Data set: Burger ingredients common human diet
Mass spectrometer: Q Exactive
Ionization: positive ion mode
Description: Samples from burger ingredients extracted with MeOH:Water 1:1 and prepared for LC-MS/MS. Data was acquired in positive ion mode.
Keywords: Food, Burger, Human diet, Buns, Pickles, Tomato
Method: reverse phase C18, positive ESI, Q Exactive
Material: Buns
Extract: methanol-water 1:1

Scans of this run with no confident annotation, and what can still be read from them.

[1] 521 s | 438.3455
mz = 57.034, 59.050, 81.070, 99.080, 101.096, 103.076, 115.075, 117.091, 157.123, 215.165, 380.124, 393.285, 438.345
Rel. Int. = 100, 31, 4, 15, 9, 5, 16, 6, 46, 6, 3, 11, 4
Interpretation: Fragments with one fitting formula: 157.123 C9H17O2+, 117.091 C6H13O2+, 115.075 C6H11O2+, 101.096 C6H13O+, 99.080 C6H11O+, 59.050 C3H7O+, 57.034 C3H5O+.

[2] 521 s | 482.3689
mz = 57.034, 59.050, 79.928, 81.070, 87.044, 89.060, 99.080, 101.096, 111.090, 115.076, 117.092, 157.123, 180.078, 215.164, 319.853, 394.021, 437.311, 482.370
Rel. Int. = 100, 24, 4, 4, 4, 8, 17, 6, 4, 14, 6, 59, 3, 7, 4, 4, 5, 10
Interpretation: Ion C24H52NO8+, likely [M+NH4]+ of C24H48O8; structure open. Class: Organooxygen compounds.
Assigned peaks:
- 57.034: C3H5O+
- 59.050: C3H7O+
- 81.070: C6H9+
- 87.044: C4H7O2+
- 89.060: C4H9O2+
- 99.080: C6H11O+
- 101.096: C6H13O+
- 115.076: C6H11O2+
- 117.092: C6H13O2+
- 157.123: C9H17O2+
- 215.164: C12H23O3+
- 437.311: C22H45O8+ (loss of C2H7N)
- 482.370: C24H52NO8+ precursor
Structure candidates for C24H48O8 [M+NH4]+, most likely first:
- C=CCOCC(C)OCC(C)OCC(C)OCC(C)OCC(C)OCC(C)OCC(C)O (in silico) 0.22
- none of these 0.78

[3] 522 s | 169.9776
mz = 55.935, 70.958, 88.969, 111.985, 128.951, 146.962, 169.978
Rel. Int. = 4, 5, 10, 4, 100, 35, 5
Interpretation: Likely inorganic or metal-containing ion.

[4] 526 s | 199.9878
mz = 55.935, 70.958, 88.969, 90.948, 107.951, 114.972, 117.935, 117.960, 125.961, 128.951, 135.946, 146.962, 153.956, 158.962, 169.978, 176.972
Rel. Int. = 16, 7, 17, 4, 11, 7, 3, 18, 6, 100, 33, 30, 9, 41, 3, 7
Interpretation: Likely inorganic or metal-containing ion.

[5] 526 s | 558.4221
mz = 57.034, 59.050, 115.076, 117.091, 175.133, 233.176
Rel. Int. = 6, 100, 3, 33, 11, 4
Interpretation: Likely PPG (9), CC(O)COC(C)COC(C)COC(C)COC(C)COC(C)COC(C)COC(C)COC(C)CO (C27H56O10, [M+NH4]+). Class: Organooxygen compounds.
Assigned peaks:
- 57.034: C3H5O+
- 59.050: C3H7O+
- 117.091: C6H13O2+
- 175.133: C9H19O3+
- 233.176: C12H25O4+
Structure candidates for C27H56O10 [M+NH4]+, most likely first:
- PPG (9), CC(O)COC(C)COC(C)COC(C)COC(C)COC(C)COC(C)COC(C)COC(C)CO 0.88
- none of these 0.12

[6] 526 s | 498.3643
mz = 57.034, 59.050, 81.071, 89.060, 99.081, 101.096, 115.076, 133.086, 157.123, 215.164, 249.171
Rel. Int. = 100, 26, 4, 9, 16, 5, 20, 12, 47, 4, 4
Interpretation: Ion C24H52NO9+, likely [M+NH4]+ of C24H48O9; structure open.
Assigned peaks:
- 57.034: C3H5O+
- 59.050: C3H7O+
- 81.071: C6H9+
- 89.060: C4H9O2+
- 99.081: C6H11O+
- 101.096: C6H13O+
- 115.076: C6H11O2+
- 133.086: C6H13O3+
- 157.123: C9H17O2+
- 215.164: C12H23O3+
- 249.171: C12H25O5+
Structure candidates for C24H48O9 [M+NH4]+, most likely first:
- C=CCOCC(C)OCC(C)OCC(C)OCC(C)OCC(C)OCCOCCOCCO (in silico) 0.17
- none of these 0.83

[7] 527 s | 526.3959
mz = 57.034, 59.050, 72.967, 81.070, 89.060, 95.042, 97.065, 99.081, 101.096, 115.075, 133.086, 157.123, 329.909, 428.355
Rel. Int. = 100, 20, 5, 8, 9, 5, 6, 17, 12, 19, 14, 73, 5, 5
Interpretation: Ion C26H56NO9+, likely [M+NH4]+ of C26H52O9; structure open. Class: Organooxygen compounds.
Assigned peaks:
- 57.034: C3H5O+
- 59.050: C3H7O+
- 81.070: C6H9+
- 89.060: C4H9O2+
- 97.065: C6H9O+
- 99.081: C6H11O+
- 101.096: C6H13O+
- 115.075: C6H11O2+
- 133.086: C6H13O3+
- 157.123: C9H17O2+

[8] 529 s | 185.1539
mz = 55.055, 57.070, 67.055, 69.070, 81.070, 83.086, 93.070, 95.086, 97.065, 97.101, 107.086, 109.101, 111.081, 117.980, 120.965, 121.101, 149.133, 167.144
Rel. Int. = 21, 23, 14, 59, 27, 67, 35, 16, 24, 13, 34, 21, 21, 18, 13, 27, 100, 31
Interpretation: Likely delta-Undecalactone, CCCCCCC1CCCC(=O)O1 or a close isomer (C11H20O2, [M+H]+).
Assigned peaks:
- 55.055: C4H7+
- 57.070: C4H9+
- 67.055: C5H7+
- 69.070: C5H9+
- 81.070: C6H9+
- 83.086: C6H11+
- 93.070: C7H9+ (loss of C4H12O2)
- 95.086: C7H11+ (loss of C4H10O2)
- 97.065: C6H9O+ (loss of C5H12O)
- 97.101: C7H13+ (loss of C4H8O2)
- 107.086: C8H11+ (loss of C3H10O2)
- 109.101: C8H13+ (loss of C3H8O2)
- 111.081: C7H11O+ (loss of C4H10O)
- 121.101: C9H13+ (loss of C2H8O2)
- 149.133: C11H17+ (loss of 2 H2O)
- 167.144: C11H19O+ (loss of H2O)
Structure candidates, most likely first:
- delta-Undecalactone, CCCCCCC1CCCC(=O)O1 as [M+H]+ 0.31
- 11-hydroxyundecanoic acid, O=C(O)CCCCCCCCCCO as [M+H-H2O]+ 0.06
- CCCCCCC1(C)CCC(=O)O1 as [M+H]+ 0.04
- none of these 0.59

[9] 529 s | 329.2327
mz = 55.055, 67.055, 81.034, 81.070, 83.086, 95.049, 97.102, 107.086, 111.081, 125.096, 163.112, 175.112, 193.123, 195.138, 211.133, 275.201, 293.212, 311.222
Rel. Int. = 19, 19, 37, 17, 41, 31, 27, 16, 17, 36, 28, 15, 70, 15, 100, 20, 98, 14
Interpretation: Tentatively the lipid FA 18:2;O3 (C18H32O5, [M+H]+).
Assigned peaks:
- 55.055: C4H7+
- 67.055: C5H7+
- 81.034: C5H5O+
- 81.070: C6H9+
- 83.086: C6H11+
- 95.049: C6H7O+
- 97.102: C7H13+
- 107.086: C8H11+
- 111.081: C7H11O+
- 125.096: C8H13O+
- 163.112: C11H15O+
- 175.112: C12H15O+
- 195.138: C12H19O2+
- 211.133: C12H19O3+
- 275.201: C18H27O2+ (loss of 3 H2O)
- 293.212: C18H29O3+ (loss of 2 H2O)
- 311.222: C18H31O4+ (loss of H2O)

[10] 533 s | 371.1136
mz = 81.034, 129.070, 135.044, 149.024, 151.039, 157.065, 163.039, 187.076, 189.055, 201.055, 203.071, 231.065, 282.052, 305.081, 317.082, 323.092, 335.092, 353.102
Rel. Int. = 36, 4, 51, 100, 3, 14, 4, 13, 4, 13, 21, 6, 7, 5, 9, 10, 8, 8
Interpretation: [M+H]+ of C20H18O7; a weak lead is OC1OCC2C(c3ccc4c(c3)OCO4)OC(c3ccc4c(c3)OCO4)C12 or something close to it. Class: Furanoid lignans.
Assigned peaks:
- 81.034: C5H5O+
- 129.070: C10H9+
- 135.044: C8H7O2+
- 149.024: C8H5O3+
- 157.065: C11H9O+
- 187.076: C12H11O2+
- 189.055: C11H9O3+
- 201.055: C12H9O3+
- 203.071: C12H11O3+
- 231.065: C13H11O4+
- 305.081: C19H13O4+ (loss of CH6O3)
- 317.082: C20H13O4+ (loss of 3 H2O)
- 323.092: C19H15O5+ (loss of CH4O2)
- 335.092: C20H15O5+ (loss of 2 H2O)
- 353.102: C20H17O6+ (loss of H2O)
Structure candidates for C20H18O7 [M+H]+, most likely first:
- Sesaminone, O=C(c1ccc2c(c1)OCO2)C1COC(c2ccc3c(c2)OCO3)C1CO 0.15
- 4-Hydroxysesamin, OC1OC(c2ccc3c(c2)OCO3)C2COC(c3ccc4c(c3)OCO4)C12 0.09
- paulownin, OC12COC(c3ccc4c(c3)OCO4)C1COC2c1ccc2c(c1)OCO2 0.07
- OC1OCC2C(c3ccc4c(c3)OCO4)OC(c3ccc4c(c3)OCO4)C12 0.03
- OC1(c2ccc3c(c2)OCO3)OCC2C(c3ccc4c(c3)OCO4)OCC21 (in silico) 0.03
- none of these 0.63

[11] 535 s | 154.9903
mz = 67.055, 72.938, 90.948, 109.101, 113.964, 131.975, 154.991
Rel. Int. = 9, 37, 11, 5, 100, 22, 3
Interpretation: Likely inorganic or metal-containing ion.

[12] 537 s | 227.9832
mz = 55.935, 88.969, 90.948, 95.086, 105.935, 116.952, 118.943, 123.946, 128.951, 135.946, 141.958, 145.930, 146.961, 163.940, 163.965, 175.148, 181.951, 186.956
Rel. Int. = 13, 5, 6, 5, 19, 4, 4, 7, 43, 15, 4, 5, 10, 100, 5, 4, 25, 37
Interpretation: Likely inorganic or metal-containing ion.

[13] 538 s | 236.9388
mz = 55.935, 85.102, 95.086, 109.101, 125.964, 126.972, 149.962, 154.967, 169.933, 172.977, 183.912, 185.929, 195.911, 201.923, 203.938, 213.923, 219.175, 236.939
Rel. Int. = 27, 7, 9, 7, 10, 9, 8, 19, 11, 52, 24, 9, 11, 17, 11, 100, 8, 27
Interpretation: Likely inorganic or metal-containing ion.

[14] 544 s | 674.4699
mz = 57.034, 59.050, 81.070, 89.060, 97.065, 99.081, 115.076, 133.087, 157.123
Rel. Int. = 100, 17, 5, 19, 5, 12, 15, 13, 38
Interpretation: Best ion formula, uncertain: C32H68NO13+. This spectrum alone may not be enough to confirm it.
Assigned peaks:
- 57.034: C3H5O+
- 59.050: C3H7O+
- 81.070: C6H9+
- 89.060: C4H9O2+
- 97.065: C6H9O+
- 99.081: C6H11O+
- 115.076: C6H11O2+
- 133.087: C6H13O3+
- 157.123: C9H17O2+
Structure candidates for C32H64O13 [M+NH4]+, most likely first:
- CCCCCCCCCC(=O)OCCOCCOCCOCCOCCOCCOCCOCCOCCOCCOCCO 0.47
- none of these 0.53

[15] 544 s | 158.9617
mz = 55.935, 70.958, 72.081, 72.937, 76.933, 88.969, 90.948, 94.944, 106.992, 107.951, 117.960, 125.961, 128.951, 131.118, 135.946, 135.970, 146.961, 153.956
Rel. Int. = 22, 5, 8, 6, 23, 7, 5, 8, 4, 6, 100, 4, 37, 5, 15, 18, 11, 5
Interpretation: Likely inorganic or metal-containing ion.

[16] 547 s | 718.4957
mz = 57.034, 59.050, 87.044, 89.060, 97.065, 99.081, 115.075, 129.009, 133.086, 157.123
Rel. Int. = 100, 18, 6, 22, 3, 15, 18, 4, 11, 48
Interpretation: Ranked ion formulas (unconfirmed): C34H72NO14+ (score 0.56, explains 92%). Top candidate: [M+NH4]+ of C34H68O14. Assuming C34H72NO14+: main product ions: 157.123 C9H17O2+, 133.086 C6H13O3+, 115.075 C6H11O2+, 99.081 C6H11O+, 89.060 C4H9O2+, 87.044 C4H7O2+, 59.050 C3H7O+, 57.034 C3H5O+.

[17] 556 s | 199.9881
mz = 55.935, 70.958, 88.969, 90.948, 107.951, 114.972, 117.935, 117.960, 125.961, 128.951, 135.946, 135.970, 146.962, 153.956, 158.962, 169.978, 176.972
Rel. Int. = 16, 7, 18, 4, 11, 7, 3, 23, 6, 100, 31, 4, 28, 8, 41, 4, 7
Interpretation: Likely inorganic or metal-containing ion.

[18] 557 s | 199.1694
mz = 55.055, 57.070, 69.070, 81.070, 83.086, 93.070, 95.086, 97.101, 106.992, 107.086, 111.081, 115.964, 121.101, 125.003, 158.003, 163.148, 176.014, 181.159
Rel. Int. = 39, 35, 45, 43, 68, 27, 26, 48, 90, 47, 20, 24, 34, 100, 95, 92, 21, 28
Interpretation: Composition C12H23O2+; not identified further.
Assigned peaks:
- 55.055: C4H7+
- 57.070: C4H9+
- 69.070: C5H9+
- 81.070: C6H9+
- 83.086: C6H11+
- 93.070: C7H9+
- 95.086: C7H11+
- 97.101: C7H13+
- 107.086: C8H11+ (loss of C4H12O2)
- 111.081: C7H11O+ (loss of C5H12O)
- 121.101: C9H13+ (loss of C3H10O2)
- 163.148: C12H19+ (loss of 2 H2O)
- 181.159: C12H21O+ (loss of H2O)

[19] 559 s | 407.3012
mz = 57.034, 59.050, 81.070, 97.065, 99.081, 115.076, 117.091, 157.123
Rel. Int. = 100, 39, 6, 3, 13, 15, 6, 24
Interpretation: Tentatively C=CCOCC(C)OCC(C)OCC(C)OCC(C)OCC(C)OCC(C)O (C21H42O7, [M+H]+). Class: Organooxygen compounds.
Assigned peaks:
- 57.034: C3H5O+
- 59.050: C3H7O+
- 81.070: C6H9+
- 99.081: C6H11O+
- 115.076: C6H11O2+
- 117.091: C6H13O2+
- 157.123: C9H17O2+
Structure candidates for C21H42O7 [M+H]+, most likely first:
- C=CCOCC(C)OCC(C)OCC(C)OCC(C)OCC(C)OCC(C)O 0.55
- none of these 0.45

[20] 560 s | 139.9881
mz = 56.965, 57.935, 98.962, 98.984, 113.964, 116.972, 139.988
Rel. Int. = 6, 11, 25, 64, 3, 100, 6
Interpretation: Likely inorganic or metal-containing ion.

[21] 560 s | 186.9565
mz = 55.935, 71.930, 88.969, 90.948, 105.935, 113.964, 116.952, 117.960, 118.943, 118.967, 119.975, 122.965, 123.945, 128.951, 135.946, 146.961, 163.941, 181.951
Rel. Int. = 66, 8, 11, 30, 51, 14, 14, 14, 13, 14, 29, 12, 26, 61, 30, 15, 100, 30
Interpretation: Likely inorganic or metal-containing ion.

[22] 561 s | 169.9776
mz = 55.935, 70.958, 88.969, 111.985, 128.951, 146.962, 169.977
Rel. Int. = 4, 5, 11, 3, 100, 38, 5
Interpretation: Likely inorganic or metal-containing ion.

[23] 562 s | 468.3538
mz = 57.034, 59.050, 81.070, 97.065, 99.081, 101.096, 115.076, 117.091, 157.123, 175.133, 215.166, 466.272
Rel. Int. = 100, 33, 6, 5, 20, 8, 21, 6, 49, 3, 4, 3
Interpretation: Ion C23H50NO8+, likely [M+NH4]+ of C23H46O8; structure open. Class: Organooxygen compounds.
Assigned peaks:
- 57.034: C3H5O+
- 59.050: C3H7O+
- 81.070: C6H9+
- 97.065: C6H9O+
- 99.081: C6H11O+
- 101.096: C6H13O+
- 115.076: C6H11O2+
- 117.091: C6H13O2+
- 157.123: C9H17O2+

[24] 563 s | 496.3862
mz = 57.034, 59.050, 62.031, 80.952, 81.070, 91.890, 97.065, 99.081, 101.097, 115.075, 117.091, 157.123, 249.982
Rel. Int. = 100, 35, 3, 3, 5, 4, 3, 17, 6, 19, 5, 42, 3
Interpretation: Fragments with one fitting formula: 157.123 C9H17O2+, 117.091 C6H13O2+, 115.075 C6H11O2+, 101.097 C6H13O+, 99.081 C6H11O+, 81.070 C6H9+, 59.050 C3H7O+, 57.034 C3H5O+.

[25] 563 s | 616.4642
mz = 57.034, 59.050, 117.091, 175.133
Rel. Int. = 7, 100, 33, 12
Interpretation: Likely PPG (10), CC(O)COC(C)COC(C)COC(C)COC(C)COC(C)COC(C)COC(C)COC(C)COC(C)CO (C30H62O11, [M+NH4]+). Class: Organooxygen compounds.
Assigned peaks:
- 57.034: C3H5O+
- 59.050: C3H7O+
- 117.091: C6H13O2+
- 175.133: C9H19O3+
Structure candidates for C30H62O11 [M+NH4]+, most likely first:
- PPG (10), CC(O)COC(C)COC(C)COC(C)COC(C)COC(C)COC(C)COC(C)COC(C)COC(C)CO 0.81
- CC(O)COC(C)COC(C)COC(C)COC(C)COCC(C)OCC(C)OCC(C)OCC(C)OCC(C)O 0.06
- none of these 0.13
